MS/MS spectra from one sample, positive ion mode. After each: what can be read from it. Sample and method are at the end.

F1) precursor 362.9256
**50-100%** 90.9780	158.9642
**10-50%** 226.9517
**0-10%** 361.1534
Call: Reads as inorganic or metal-containing ion. tR 11.5 min.

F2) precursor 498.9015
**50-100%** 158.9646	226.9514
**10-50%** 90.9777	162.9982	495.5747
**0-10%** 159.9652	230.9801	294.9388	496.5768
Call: Likely salt cluster ion: C7H3O10F6Na6+. tR 11.5 min.

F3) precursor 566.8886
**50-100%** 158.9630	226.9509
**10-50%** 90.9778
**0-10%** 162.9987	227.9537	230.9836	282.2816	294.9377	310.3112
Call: Reads as inorganic or metal-containing ion. tR 11.6 min.

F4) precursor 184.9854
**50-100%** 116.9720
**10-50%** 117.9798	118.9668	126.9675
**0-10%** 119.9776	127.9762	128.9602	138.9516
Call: Reads as inorganic or metal-containing ion. tR 11.6 min.

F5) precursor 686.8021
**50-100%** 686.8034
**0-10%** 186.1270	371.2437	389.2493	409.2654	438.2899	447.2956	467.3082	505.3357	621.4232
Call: Reads as inorganic or metal-containing ion. This scan alone may not settle the call. tR 11.6 min.

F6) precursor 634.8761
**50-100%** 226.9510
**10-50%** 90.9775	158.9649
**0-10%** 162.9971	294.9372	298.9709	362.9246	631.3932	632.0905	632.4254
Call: Reads as inorganic or metal-containing ion. tR 11.7 min.

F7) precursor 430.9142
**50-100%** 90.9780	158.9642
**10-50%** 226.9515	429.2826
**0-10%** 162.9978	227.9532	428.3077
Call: Likely salt cluster ion: C6H6O12Na7+. tR 11.9 min.

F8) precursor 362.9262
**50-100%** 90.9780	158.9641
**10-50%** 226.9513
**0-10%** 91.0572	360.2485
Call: Reads as inorganic or metal-containing ion. tR 12.0 min.

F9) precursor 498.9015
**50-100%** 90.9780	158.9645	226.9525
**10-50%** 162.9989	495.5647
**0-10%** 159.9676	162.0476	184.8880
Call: Likely salt cluster ion: C7H3O10F6Na6+. tR 12.0 min.

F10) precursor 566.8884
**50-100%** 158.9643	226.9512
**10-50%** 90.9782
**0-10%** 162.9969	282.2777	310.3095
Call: Reads as inorganic or metal-containing ion. tR 12.1 min.

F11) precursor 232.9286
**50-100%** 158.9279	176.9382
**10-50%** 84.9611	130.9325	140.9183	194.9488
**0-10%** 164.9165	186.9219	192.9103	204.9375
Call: Reads as inorganic or metal-containing ion. tR 12.3 min.

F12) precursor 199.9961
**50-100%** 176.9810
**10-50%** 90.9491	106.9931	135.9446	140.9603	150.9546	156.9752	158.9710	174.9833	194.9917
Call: Reads as inorganic or metal-containing ion. tR 12.4 min.

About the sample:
Source: Mus musculus
Acquired on: maXis
Preparation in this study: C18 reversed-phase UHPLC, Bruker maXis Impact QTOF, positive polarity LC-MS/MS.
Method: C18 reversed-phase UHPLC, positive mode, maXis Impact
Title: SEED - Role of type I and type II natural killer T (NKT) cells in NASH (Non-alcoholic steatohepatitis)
